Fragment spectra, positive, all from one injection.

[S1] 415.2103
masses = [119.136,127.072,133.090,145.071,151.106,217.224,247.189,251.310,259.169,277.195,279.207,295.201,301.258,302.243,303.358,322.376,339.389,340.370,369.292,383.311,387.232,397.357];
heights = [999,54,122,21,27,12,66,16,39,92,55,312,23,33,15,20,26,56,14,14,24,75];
Tentative composition C24H31O6+. This scan alone may not settle the call. Some main peaks are unassigned, so the spectrum may be mixed. Retention 11.3 min.

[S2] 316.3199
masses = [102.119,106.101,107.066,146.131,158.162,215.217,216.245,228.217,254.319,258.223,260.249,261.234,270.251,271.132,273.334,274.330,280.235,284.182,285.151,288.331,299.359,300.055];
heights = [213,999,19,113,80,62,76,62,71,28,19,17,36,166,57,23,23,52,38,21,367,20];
Tentative composition C19H42NO2+. This scan alone may not settle the call. Some main peaks are unassigned, so the spectrum may be mixed. Retention 11.4 min.

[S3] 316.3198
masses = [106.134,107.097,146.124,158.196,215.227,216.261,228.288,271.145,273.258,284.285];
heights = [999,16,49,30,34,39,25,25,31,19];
Tentative composition C19H42NO2+. This scan alone may not settle the call. Some main peaks are unassigned, so the spectrum may be mixed. Retention 11.4 min.

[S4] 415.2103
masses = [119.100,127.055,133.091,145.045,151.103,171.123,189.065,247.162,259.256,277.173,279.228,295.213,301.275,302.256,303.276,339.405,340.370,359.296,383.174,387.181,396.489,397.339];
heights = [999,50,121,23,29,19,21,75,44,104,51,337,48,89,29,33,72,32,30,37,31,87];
Tentative composition C22H32NaO6+. This scan alone may not settle the call. Some main peaks are unassigned, so the spectrum may be mixed. Retention 11.4 min.

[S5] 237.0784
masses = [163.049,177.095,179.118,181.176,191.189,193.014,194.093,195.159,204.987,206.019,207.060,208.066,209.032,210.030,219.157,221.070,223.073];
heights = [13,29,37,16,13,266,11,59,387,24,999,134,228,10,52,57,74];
Likely siloxane background ion. This scan alone may not settle the call. (p = 0.93). Retention 11.5 min.

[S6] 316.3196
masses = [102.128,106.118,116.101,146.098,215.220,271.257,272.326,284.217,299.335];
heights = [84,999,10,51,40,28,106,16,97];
Tentative composition C19H42NO2+. This scan alone may not settle the call. Some main peaks are unassigned, so the spectrum may be mixed. Retention 11.4 min.

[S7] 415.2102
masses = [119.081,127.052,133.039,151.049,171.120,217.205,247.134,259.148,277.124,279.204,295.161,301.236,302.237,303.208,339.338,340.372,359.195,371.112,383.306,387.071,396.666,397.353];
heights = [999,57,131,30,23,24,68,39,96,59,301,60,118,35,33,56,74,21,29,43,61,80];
Tentative composition C24H31O6+. This scan alone may not settle the call. Some main peaks are unassigned, so the spectrum may be mixed. Retention 11.4 min.

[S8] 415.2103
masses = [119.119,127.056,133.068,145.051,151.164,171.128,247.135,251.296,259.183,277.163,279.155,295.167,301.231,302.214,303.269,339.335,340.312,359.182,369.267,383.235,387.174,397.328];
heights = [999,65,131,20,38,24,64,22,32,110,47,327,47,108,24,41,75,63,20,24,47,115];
Tentative composition C22H32NaO6+. This scan alone may not settle the call. Some main peaks are unassigned, so the spectrum may be mixed. Retention 11.4 min.

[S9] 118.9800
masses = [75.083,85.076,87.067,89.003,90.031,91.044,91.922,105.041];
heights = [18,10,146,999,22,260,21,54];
Likely inorganic or metal-containing ion. This scan alone may not settle the call. (p = 0.78). Retention 11.4 min.

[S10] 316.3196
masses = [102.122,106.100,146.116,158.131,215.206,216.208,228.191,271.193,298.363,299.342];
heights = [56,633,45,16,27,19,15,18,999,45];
Tentative composition C19H42NO2+. This scan alone may not settle the call. Some main peaks are unassigned, so the spectrum may be mixed. Retention 11.3 min.

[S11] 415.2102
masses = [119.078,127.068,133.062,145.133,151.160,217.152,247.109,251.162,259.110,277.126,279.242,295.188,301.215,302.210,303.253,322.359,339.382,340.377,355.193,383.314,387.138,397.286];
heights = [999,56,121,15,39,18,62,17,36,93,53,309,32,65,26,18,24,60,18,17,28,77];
Tentative composition C24H31O6+. This scan alone may not settle the call. Some main peaks are unassigned, so the spectrum may be mixed. Retention 11.4 min.

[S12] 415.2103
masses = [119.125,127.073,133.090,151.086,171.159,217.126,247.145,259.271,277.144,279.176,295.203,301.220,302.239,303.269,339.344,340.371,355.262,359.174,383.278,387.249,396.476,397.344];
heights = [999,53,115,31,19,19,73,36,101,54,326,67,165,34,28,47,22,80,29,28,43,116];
Tentative composition C24H31O6+. This scan alone may not settle the call. Some main peaks are unassigned, so the spectrum may be mixed. Retention 11.5 min.

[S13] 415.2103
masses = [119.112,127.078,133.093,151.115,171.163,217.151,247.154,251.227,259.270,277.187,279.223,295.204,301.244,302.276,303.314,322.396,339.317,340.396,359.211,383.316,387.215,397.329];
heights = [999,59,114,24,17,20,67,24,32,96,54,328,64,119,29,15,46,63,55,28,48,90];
Tentative composition C24H31O6+. This scan alone may not settle the call. Some main peaks are unassigned, so the spectrum may be mixed. Retention 11.4 min.

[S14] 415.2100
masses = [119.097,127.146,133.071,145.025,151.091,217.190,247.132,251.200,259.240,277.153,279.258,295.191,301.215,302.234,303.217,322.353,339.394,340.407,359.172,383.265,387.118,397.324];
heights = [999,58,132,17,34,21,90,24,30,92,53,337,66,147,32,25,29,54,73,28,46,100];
Tentative composition C24H31O6+. This scan alone may not settle the call. Some main peaks are unassigned, so the spectrum may be mixed. Retention 11.4 min.

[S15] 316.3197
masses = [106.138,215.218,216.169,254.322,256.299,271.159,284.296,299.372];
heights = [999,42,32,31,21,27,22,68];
Tentative composition C19H42NO2+. This scan alone may not settle the call. Some main peaks are unassigned, so the spectrum may be mixed. Retention 11.4 min.

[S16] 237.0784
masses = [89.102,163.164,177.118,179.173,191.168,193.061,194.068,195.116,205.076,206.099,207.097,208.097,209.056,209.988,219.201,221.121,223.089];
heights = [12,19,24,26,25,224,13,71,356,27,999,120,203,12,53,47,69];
Likely siloxane background ion. This scan alone may not settle the call. (p = 0.93). Retention 11.4 min.

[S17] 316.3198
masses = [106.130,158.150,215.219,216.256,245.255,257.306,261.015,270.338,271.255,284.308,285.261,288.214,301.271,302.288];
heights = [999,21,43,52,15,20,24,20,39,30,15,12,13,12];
Tentative composition C19H42NO2+. This scan alone may not settle the call. Some main peaks are unassigned, so the spectrum may be mixed. Retention 11.4 min.

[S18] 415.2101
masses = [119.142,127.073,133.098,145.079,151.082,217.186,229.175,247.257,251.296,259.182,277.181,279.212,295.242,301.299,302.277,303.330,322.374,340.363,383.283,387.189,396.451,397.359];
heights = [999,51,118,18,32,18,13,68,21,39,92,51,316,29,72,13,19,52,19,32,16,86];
Tentative composition C22H32NaO6+. This scan alone may not settle the call. Some main peaks are unassigned, so the spectrum may be mixed. Retention 11.4 min.

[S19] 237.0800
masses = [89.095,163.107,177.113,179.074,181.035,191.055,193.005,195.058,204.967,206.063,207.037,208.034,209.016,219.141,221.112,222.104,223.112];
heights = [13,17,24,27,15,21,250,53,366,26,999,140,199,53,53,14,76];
Likely siloxane background ion. This scan alone may not settle the call. (p = 0.92). Retention 11.4 min.

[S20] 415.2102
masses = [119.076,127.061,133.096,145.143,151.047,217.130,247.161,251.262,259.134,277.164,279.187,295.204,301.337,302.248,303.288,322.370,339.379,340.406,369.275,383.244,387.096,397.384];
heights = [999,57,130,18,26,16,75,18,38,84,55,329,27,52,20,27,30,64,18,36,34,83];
Tentative composition C24H31O6+. This scan alone may not settle the call. Some main peaks are unassigned, so the spectrum may be mixed. Retention 11.3 min.

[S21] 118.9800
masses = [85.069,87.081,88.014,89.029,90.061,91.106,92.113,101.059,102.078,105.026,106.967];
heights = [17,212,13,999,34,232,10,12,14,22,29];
Likely inorganic or metal-containing ion. This scan alone may not settle the call. (p = 0.78). Retention 11.5 min.

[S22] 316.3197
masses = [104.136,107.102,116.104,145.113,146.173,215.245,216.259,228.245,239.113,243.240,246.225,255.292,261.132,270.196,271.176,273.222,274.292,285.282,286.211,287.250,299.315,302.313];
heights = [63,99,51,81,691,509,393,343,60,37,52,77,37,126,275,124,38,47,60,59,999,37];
Tentative composition C19H42NO2+. This scan alone may not settle the call. Some main peaks are unassigned, so the spectrum may be mixed. Retention 11.3 min.

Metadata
Sample origin: Homo sapiens
MS platform: LTQ Orbitrap Velos (Thermo Scientific)
Run details: material: maternal plasma
Project: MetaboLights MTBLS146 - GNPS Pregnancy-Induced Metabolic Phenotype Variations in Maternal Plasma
